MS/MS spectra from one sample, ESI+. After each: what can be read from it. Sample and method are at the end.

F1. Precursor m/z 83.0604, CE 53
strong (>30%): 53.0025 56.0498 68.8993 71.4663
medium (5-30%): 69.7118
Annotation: Likely formula C4H6N2 ([M+H]+, ion C4H7N2+). Much of the strong signal is not assigned to this ion. RT 1830 s.

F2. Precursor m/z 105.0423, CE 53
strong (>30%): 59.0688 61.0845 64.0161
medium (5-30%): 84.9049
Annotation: Composition C4H6N2Na+; not identified further. Another ion of the same compound would help confirm this. RT 1831 s.

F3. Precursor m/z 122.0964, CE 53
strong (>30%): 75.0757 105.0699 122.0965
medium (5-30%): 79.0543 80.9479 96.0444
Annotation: Composition C8H12N+; not identified further. The spectrum may be mixed. RT 1831 s.

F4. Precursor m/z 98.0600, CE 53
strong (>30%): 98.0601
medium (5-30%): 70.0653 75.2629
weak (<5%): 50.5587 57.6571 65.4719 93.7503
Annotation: Composition C5H8NO+; not identified further. This scan alone may not settle the call. RT 1831 s.

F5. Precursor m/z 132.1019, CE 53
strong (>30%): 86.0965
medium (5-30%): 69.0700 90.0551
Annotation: [M+H]+ of C6H13NO2; a weak lead is Leucine, CC(C)CC(N)C(=O)O or something close to it. Likely class: Carboxylic acids and derivatives. RT 1834 s.
Structure candidates for C6H13NO2 [M+H]+, most likely first: Leucine, CC(C)CC(N)C(=O)O, p=0.39; Isoleucine, CCC(C)C(N)C(=O)O, p=0.10; other, p=0.51
Fragment ions: 90.0551: C3H8NO2+ (loss of C3H6); 86.0965: C5H12N+ (loss of CH2O2); 69.0700: C5H9+ (loss of CH5NO2)

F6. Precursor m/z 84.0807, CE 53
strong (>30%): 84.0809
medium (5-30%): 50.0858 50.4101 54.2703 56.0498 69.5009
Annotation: Composition C5H10N+; not identified further. This scan alone may not settle the call. The spectrum may be mixed. RT 1834 s.

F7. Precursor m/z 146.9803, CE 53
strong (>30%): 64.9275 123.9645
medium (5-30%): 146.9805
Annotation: Reads as inorganic or metal-containing ion. This scan alone may not settle the call. RT 1834 s.

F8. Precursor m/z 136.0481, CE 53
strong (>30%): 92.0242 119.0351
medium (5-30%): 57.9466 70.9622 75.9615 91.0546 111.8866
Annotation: Composition C4H7N3NaO+; not identified further. Another ion of the same compound would help confirm this. The spectrum may be mixed. RT 1834 s.

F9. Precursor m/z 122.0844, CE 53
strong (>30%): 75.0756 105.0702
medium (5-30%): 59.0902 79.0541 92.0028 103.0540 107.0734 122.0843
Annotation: Fragments with one fitting formula: 79.0541 C6H7+. The spectrum may be mixed. RT 1834 s.

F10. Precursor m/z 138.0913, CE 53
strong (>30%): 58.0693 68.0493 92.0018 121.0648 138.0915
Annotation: Likely formula C8H11NO ([M+H]+, ion C8H12NO+). RT 1834 s.
Structure candidates for C8H11NO [M+H]+, most likely first: Tyramine, NCCc1ccc(O)cc1, p=0.27; 2-(6-aminocyclohexa-2,4-dien-1-ylidene)ethanol, NC1C=CC=CC1=CCO, p=0.05; 1-(4-methylfuran-3-yl)prop-2-en-1-amine, C=CC(N)c1cocc1C, p=0.04; other, p=0.64
Fragment ions: 138.0915: precursor; 121.0648: C8H9O+ (loss of NH3); 68.0493: C4H6N+ (loss of C4H6O)

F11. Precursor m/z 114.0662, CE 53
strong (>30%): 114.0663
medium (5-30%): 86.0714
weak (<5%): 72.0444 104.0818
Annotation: Likely Creatinine, CN1CC(=O)NC1=N (C4H7N3O, [M+H]+). RT 1837 s.
Structure candidates, most likely first: Creatinine, CN1CC(=O)NC1=N as [M+H]+, p=0.71; Creatine, CN(CC(=O)O)C(=N)N as [M+H-H2O]+, p=0.05; other, p=0.24
Fragment ions: 114.0663: precursor; 86.0714: C3H8N3+ (loss of CO); 72.0444: C3H6NO+ (loss of CH2N2)

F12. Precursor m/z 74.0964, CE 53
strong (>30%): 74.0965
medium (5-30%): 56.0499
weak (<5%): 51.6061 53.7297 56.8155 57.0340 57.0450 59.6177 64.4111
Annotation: Composition C4H12N+; not identified further. This scan alone may not settle the call. RT 1837 s.

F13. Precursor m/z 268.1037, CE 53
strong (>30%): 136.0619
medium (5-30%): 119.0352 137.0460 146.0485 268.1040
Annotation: Likely Adenosine, Nc1ncnc2c1ncn2C1OC(CO)C(O)C1O (C10H13N5O4, [M+H]+). Likely class: Purine nucleosides. RT 1837 s.
Structure candidates for C10H13N5O4 [M+H]+, most likely first: Adenosine, Nc1ncnc2c1ncn2C1OC(CO)C(O)C1O, p=0.84; other, p=0.16
Fragment ions: 268.1040: precursor; 137.0460: C5H5N4O+ (loss of C5H9NO3); 136.0619: C5H6N5+ protonated adenine; 119.0352: C5H3N4+ (loss of C5H11NO4)

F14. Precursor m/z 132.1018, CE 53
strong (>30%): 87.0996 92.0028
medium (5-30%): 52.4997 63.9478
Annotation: Composition C6H14NO2+; not identified further. Much of the strong signal is not assigned to this ion. RT 1838 s.

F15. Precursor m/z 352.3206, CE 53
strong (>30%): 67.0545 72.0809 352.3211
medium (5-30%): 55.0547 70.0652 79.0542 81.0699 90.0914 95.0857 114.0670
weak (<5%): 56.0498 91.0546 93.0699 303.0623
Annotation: [M+H]+ of C22H41NO2; a weak lead is 2-(dimethylamino)ethyl (9Z,12Z)-octadeca-9,12-dienoate, CCCCCC=CCC=CCCCCCCCC(=O)OCCN(C)C or something close to it. RT 1840 s.
Structure candidates for C22H41NO2 [M+H]+, most likely first: 2-(dimethylamino)ethyl (9Z,12Z)-octadeca-9,12-dienoate, CCCCCC=CCC=CCCCCCCCC(=O)OCCN(C)C, p=0.56; N-(1-hydroxybutan-2-yl)octadeca-9,12-dienamide, CCCCCC=CCC=CCCCCCCCC(=O)NC(CC)CO, p=0.05; other, p=0.39
Fragment ions: 352.3211: precursor; 95.0857: C7H11+; 93.0699: C7H9+; 91.0546: C7H7+; 90.0914: C4H12NO+; 81.0699: C6H9+; 79.0542: C6H7+; 72.0809: C4H10N+; 70.0652: C4H8N+; 67.0545: C5H7+; 56.0498: C3H6N+; 55.0547: C4H7+

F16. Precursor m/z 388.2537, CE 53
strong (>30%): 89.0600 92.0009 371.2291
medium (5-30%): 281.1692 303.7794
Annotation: [M+NH4]+ of C16H34O9; a weak lead is Octaethylene glycol, OCCOCCOCCOCCOCCOCCOCCOCCO or something close to it. RT 1841 s.
Structure candidates for C16H34O9 [M+NH4]+, most likely first: Octaethylene glycol, OCCOCCOCCOCCOCCOCCOCCOCCO, p=0.49; other, p=0.51
Fragment ions: 371.2291: C16H35O9+ (loss of NH3); 89.0600: C4H9O2+

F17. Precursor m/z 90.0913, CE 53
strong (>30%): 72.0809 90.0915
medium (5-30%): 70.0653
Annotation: Likely Dimethylethanolamine, CN(C)CCO (C4H11NO, [M+H]+). Likely class: Organonitrogen compounds. RT 1843 s.
Structure candidates for C4H11NO [M+H]+, most likely first: Dimethylethanolamine, CN(C)CCO, p=0.77; other, p=0.23
Fragment ions: 90.0915: precursor; 72.0809: C4H10N+ (loss of H2O)

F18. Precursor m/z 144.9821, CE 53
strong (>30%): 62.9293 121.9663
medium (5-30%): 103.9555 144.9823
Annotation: Reads as inorganic or metal-containing ion. RT 1843 s.

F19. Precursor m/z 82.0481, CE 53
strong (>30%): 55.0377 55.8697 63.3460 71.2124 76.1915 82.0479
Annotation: Composition C4H5N2+; not identified further. The selected precursor is its M+1 isotope peak. RT 1844 s.

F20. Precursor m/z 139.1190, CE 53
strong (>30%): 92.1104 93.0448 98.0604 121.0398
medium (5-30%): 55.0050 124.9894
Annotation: No confident match or formula. RT 1844 s.

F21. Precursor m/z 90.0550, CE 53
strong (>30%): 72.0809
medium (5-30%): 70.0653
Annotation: Composition C3H8NO2+; not identified further. Much of the strong signal is not assigned to this ion. The spectrum may be mixed. RT 1846 s.

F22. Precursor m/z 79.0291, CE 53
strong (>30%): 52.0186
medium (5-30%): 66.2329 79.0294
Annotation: Composition C4H3N2+; not identified further. This scan alone may not settle the call. RT 1847 s.
Structure candidates for C4H2N2 [M+H]+, most likely first: fumaronitrile, N#CC=CC#N, p=0.10; other, p=0.90
Fragment ions: 79.0294: precursor; 52.0186: C3H2N+ (loss of HCN)

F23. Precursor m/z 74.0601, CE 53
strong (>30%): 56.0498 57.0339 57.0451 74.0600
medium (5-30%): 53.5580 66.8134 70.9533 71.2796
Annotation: Likely formula C3H7NO ([M+H]+, ion C3H8NO+). The spectrum may be mixed. RT 1847 s.

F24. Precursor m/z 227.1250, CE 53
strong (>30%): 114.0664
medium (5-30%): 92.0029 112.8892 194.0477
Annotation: Composition C8H15N6O2+; not identified further. This scan alone may not settle the call. RT 1847 s.
Fragment ions: 114.0664: C4H8N3O+ (loss of C4H7N3O)

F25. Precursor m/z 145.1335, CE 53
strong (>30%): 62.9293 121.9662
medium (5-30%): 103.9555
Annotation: Composition C7H17N2O+; not identified further. Another ion of the same compound would help confirm this. Much of the strong signal is not assigned to this ion. The spectrum may be mixed. RT 1847 s.

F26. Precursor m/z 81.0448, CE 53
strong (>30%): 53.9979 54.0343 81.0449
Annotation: Likely formula C4H4N2 ([M+H]+, ion C4H5N2+). RT 1850 s.
Structure candidates for C4H4N2 [M+H]+, most likely first: Pyrimidine, c1cncnc1, p=0.15; Pyridazine, c1ccnnc1, p=0.07; Pyrazine, c1cnccn1, p=0.07; other, p=0.71
Fragment ions: 81.0449: precursor; 54.0343: C3H4N+ (loss of HCN)

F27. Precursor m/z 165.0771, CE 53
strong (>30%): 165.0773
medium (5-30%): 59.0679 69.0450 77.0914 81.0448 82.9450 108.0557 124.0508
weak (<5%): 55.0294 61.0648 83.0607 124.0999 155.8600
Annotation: Tentative composition C7H9N4O+. RT 1850 s.
Fragment ions: 165.0773: precursor; 124.0508: C5H6N3O+ (loss of C2H3N); 108.0557: C5H6N3+ (loss of C2H3NO); 83.0607: C4H7N2+ (loss of C3H2N2O); 81.0448: C4H5N2+ (loss of C3H4N2O); 69.0450: C3H5N2+ (loss of C4H4N2O); 55.0294: C2H3N2+ (loss of C5H6N2O)

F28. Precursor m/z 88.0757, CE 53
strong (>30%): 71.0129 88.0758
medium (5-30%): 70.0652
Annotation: Composition C4H10NO+; not identified further. This scan alone may not settle the call. Much of the strong signal is not assigned to this ion. The spectrum may be mixed. RT 1850 s.

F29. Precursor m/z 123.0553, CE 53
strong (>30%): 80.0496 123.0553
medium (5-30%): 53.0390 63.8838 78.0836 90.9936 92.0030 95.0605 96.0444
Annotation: Likely Nicotinamide, NC(=O)c1cccnc1 (C6H6N2O, [M+H]+). Likely class: Pyridines and derivatives. RT 1850 s.
Structure candidates for C6H6N2O [M+H]+, most likely first: Nicotinamide, NC(=O)c1cccnc1, p=0.88; Isonicotinamide, NC(=O)c1ccncc1, p=0.04; other, p=0.08
Fragment ions: 123.0553: precursor; 96.0444: C5H6NO+ (loss of HCN); 95.0605: C5H7N2+ (loss of CO); 80.0496: C5H6N+ (loss of HNCO); 53.0390: C4H5+ (loss of C2H2N2O)

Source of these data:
Organism or sample type: Mus musculus
Instrument: Thermo Q Exactive Orbitrap
Time: 4 h after injection
Treatment: vehicle (saline)
Material: duodenum intestinal content
Run details: sample source: Intestinal content; treatment group: Vehicle; chromatography: HILIC; Merck SeQuant ZIC-HILIC (150 x 2.1 mm, 5 µm)
Data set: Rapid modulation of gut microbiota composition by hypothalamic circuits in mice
